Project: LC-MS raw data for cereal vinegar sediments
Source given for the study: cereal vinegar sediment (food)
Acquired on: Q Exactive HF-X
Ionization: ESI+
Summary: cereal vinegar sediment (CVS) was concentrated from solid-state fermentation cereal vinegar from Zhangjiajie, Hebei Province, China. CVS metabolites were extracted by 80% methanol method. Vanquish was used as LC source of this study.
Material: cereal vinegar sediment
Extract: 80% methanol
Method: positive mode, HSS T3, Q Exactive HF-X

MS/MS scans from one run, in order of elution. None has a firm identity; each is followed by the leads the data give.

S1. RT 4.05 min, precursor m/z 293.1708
>30%: 276.1443 / 230.1389 [C11H20NO4+] / 258.1337 / 132.1020 [C6H14NO2+] / 144.1020 [C7H14NO2+]. 5-30%: 86.0970 [C5H12N+] / 248.1495 [C11H22NO5+] / 212.1284 [C11H18NO3+] / 127.0393 [C6H7O3+]. <5%: 210.1128 [C11H16NO3+] / 161.0684 / 98.0969 / 116.1073 / 97.0289 / 69.0340 / 143.0580 / 145.0497.
What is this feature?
Ion formula C12H25N2O6+; adduct and structure open. Likely class: Carboxylic acids and derivatives.

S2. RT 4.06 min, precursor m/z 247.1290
>30%: 230.1396 / 86.0972 [C5H12N+] / 72.0816 [C4H10N+]. 5-30%: 183.1135 [C9H15N2O2+] / 98.0972 [C6H12N+]. <5%: 118.0868 [C5H12NO2+] / 127.0398 [C6H7O3+] / 194.0818 [C10H12NO3+] / 144.1024 [C7H14NO2+] / 97.0291 / 229.1184 / 212.0927 / 98.0607 / 84.0453 / 86.0609 / 148.0611 / 85.0293 / 69.0344 / 201.1684 / 201.1239 / 55.0551 / 182.0818 / 115.0398.
Which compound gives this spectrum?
Ion C10H19N2O5+, likely [M+H]+ of C10H18N2O5; structure open.

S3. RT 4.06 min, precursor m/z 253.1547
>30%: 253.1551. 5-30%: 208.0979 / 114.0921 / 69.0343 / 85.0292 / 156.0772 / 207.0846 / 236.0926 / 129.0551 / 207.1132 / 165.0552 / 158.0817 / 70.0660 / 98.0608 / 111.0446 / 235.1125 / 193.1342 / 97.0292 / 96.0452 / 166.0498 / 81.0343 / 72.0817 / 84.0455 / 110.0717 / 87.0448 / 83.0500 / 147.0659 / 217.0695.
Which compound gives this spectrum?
Losses from the precursor: C2H7N to 208.0979, C2H6O to 207.1132, C2H4O2 to 193.1342. Low-mass fragments fit 158.0817 C7H12NO3+, 129.0551 C6H9O3+, 114.0921 C6H12NO+, 111.0446 C6H7O2+, 98.0608 C5H8NO+, 97.0292 C5H5O2+, 96.0452 C5H6NO+, 87.0448 C4H7O2+, 85.0292 C4H5O2+, 83.0500 C5H7O+, 81.0343 C5H5O+, 72.0817 C4H10N+, 70.0660 C4H8N+, 69.0343 C4H5O+. Possible markers: 70.0660 (proline immonium). Formula candidates: C13H21N2O3+ (75% of fragment height). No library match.

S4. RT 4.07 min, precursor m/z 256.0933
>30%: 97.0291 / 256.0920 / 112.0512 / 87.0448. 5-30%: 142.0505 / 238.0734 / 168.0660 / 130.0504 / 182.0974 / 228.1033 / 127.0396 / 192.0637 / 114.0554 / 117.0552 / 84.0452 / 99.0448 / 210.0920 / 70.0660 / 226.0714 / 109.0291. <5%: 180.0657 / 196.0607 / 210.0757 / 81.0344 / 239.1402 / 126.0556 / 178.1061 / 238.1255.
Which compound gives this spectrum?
Low-mass fragments fit 168.0660 C8H10NO3+, 142.0505 C6H8NO3+, 130.0504 C5H8NO3+, 127.0396 C6H7O3+, 117.0552 C5H9O3+, 114.0554 C5H8NO2+, 112.0512 C4H6N3O+, 109.0291 C6H5O2+, 99.0448 C5H7O2+, 97.0291 C5H5O2+, 87.0448 C4H7O2+, 84.0452 C4H6NO+, 70.0660 C4H8N+. Formula candidates: C10H14N3O5+ (77% of fragment height). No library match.

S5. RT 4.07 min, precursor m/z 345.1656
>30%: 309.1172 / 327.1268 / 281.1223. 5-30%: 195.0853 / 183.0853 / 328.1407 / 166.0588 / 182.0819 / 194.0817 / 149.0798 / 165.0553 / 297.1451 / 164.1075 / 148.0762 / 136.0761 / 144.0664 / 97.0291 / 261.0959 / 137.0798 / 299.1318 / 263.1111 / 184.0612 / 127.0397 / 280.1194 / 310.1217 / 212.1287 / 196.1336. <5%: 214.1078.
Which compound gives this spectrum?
Losses from the precursor: NH3 to 328.1407. Low-mass fragments fit 164.1075 C10H14NO+, 144.0664 C6H10NO3+, 136.0761 C8H10NO+, 127.0397 C6H7O3+, 97.0291 C5H5O2+. Formula: undetermined. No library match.

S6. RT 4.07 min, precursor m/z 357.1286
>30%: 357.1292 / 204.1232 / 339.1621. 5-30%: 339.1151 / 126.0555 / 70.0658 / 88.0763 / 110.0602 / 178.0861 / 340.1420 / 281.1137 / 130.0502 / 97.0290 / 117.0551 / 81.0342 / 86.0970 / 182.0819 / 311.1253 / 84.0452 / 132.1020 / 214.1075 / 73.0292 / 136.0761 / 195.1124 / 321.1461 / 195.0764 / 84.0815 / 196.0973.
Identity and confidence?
Losses from the precursor: CH2O2 to 311.1253, C6H10O5 to 195.0764. Low-mass fragments fit 136.0761 C8H10NO+, 130.0502 C5H8NO3+, 126.0555 C6H8NO2+, 117.0551 C5H9O3+, 110.0602 C6H8NO+, 97.0290 C5H5O2+, 88.0763 C4H10NO+, 86.0970 C5H12N+, 84.0815 C5H10N+, 84.0452 C4H6NO+, 81.0342 C5H5O+, 73.0292 C3H5O2+, 70.0658 C4H8N+. Possible markers: 136.0761 (tyrosine immonium), 86.0970 (leucine or isoleucine immonium), 84.0815 (lysine or pipecolate immonium). Formula: undetermined. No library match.

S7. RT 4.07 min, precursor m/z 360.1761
>30%: 128.0712 [C6H10NO2+] / 342.1672 [C15H24N3O6+] / 199.0721 [C8H11N2O4+]. 5-30%: 360.1712 / 97.0292 [C5H5O2+] / 227.1401 [C11H19N2O3+] / 70.0659 [C4H8N+] / 228.1008 [C11H16O5+•] / 342.1205 / 168.0658 [C8H10NO3+] / 265.0827 [C12H13N2O5+] / 314.1318 / 72.0817 [C4H10N+] / 186.0765 [C8H12NO4+] / 307.0940 / 343.1160 / 217.0825 [C8H13N2O5+] / 84.0449 [C4H6NO+] / 84.0815 [C5H10N+] / 324.1089 / 85.0288 [C4H5O2+] / 227.0679 [C9H11N2O5+] / 296.1215 / 198.0768 [C9H12NO4+] / 325.1051 / 116.0712 [C5H10NO2+] / 69.0342 [C4H5O+] / 279.0984 [C13H15N2O5+].
Annotation?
Ion formula probably C15H26N3O7+. Another ion of the same compound would help confirm this.

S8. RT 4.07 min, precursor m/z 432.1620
>30%: 128.0712 [C6H10NO2+]. 5-30%: 72.0817 [C4H10N+] / 257.1141 [C11H17N2O5+] / 285.1092 [C12H17N2O6+]. <5%: 117.1029 / 211.1090 / 270.0987 / 70.0660 / 204.0990 / 228.1360 / 414.1523 / 414.2378 / 252.0880.
Annotation?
Ion C17H26N3O10+, likely [M+H]+ of C17H25N3O10; structure open.

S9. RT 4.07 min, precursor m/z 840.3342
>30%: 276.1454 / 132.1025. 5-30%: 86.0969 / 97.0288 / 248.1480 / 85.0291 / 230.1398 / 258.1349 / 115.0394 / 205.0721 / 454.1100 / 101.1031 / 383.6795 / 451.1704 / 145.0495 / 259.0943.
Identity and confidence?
Low-mass fragments fit 132.1025 C6H14NO2+, 115.0394 C5H7O3+, 97.0288 C5H5O2+, 86.0969 C5H12N+, 85.0291 C4H5O2+. Possible markers: 86.0969 (leucine or isoleucine immonium). Formula: undetermined. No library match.

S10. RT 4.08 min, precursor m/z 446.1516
>30%: 314.1115 [C11H16N5O6+] / 296.1020 [C13H16N2O6+•] / 152.0571 [C5H6N5O+]. 5-30%: 428.1130 / 258.0425 / 214.1085 [C10H16NO4+] / 111.0448 [C6H7O2+] / 428.1683 / 352.1482 / 70.0654 [C4H8N+] / 224.0516 [C5H10N3O7+] / 117.0542. <5%: 278.0586 / 245.0627 [C5H13N2O9+] / 84.0446 / 268.1026 / 221.0130 / 248.1292 / 86.0965 / 302.1345 / 246.0423 / 240.0961 / 282.1062 / 285.1433 / 329.1610 / 410.1483 / 391.2367 / 281.1111.
What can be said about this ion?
Ion C16H24N5O10+, likely [M+H]+ of C16H23N5O10; structure open. Likely class: Purine nucleosides.
Chance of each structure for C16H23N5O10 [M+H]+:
  O=C(CNc1nc2c(ncn2C2OC(CO)C(O)C2O)c(=O)[nH]1)C(O)C(O)C(O)CO (in silico) (11%)
  not listed (89%)

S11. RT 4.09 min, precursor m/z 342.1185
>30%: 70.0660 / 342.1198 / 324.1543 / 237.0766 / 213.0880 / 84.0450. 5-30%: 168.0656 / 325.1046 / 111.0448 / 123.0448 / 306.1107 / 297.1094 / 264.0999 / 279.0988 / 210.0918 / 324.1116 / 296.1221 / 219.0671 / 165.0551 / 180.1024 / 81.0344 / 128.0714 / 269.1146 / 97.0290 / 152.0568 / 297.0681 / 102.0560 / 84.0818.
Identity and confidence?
Low-mass fragments fit 128.0714 C6H10NO2+, 123.0448 C7H7O2+, 111.0448 C6H7O2+, 102.0560 C4H8NO2+, 97.0290 C5H5O2+, 84.0818 C5H10N+, 84.0450 C4H6NO+, 81.0344 C5H5O+, 70.0660 C4H8N+. Possible markers: 84.0450 (glutamate or glutamine fragment), 70.0660 (proline immonium). Formula: undetermined. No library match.

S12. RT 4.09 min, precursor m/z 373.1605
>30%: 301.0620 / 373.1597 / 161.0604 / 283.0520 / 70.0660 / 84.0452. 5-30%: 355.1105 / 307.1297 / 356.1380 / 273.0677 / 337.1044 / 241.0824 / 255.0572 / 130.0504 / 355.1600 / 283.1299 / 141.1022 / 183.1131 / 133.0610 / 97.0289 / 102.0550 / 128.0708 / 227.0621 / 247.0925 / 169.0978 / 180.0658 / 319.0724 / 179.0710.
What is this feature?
Low-mass fragments fit 169.0978 C8H13N2O2+, 130.0504 C5H8NO3+, 128.0708 C6H10NO2+, 102.0550 C4H8NO2+, 97.0289 C5H5O2+, 84.0452 C4H6NO+, 70.0660 C4H8N+. Possible markers: 84.0452 (glutamate or glutamine fragment), 70.0660 (proline immonium). Formula: undetermined. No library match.

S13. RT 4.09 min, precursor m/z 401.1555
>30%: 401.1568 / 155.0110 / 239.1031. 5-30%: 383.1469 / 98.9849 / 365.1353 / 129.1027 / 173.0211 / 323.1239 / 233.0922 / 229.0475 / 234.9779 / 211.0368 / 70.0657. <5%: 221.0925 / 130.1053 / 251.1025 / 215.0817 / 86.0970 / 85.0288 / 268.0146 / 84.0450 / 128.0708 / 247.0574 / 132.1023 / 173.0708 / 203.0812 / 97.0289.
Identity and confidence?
Losses from the precursor: H2O to 383.1469, 2 H2O to 365.1353, C6H10O5 to 239.1031. Low-mass fragments fit 129.1027 C6H13N2O+, 86.0970 C5H12N+, 85.0288 C4H5O2+, 84.0450 C4H6NO+, 70.0657 C4H8N+. Formula: undetermined. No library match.

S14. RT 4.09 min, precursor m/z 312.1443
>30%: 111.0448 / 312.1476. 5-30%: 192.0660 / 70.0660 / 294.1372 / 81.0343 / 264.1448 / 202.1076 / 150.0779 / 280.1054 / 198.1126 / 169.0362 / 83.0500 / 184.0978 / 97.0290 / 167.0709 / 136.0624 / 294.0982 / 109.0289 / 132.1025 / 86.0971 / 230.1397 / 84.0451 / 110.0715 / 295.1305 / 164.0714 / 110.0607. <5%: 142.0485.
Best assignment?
Formula candidates: C15H22NO6+ (68% of fragment height). The first would be C15H21NO6 as [M+H]+. If C15H22NO6+: peaks explained: 230.1397 C11H20NO4+, 202.1076 C9H16NO4+, 198.1126 C10H16NO3+, 192.0660 C10H10NO3+, 184.0978 C9H14NO3+, 167.0709 C9H11O3+, 164.0714 C9H10NO2+, 132.1025 C6H14NO2+, 111.0448 C6H7O2+, 110.0607 C6H8NO+, 109.0289 C6H5O2+, 97.0290 C5H5O2+, 86.0971 C5H12N+, 84.0451 C4H6NO+, 83.0500 C5H7O+, 81.0343 C5H5O+, 70.0660 C4H8N+. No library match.

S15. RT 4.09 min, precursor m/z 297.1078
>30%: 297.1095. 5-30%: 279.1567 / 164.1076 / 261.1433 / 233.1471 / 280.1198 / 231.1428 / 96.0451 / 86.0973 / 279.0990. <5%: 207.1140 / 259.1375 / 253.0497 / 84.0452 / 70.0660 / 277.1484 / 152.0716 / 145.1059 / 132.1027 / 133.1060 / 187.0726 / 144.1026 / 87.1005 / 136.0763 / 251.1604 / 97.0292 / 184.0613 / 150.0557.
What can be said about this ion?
Losses from the precursor: H2O to 279.0990. Low-mass fragments fit 164.1076 C10H14NO+, 152.0716 C8H10NO2+, 144.1026 C7H14NO2+, 136.0763 C8H10NO+, 132.1027 C6H14NO2+, 97.0292 C5H5O2+, 96.0451 C5H6NO+, 86.0973 C5H12N+, 84.0452 C4H6NO+, 70.0660 C4H8N+. Possible markers: 86.0973 (leucine or isoleucine immonium), 84.0452 (glutamate or glutamine fragment), 70.0660 (proline immonium). Formula: undetermined. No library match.
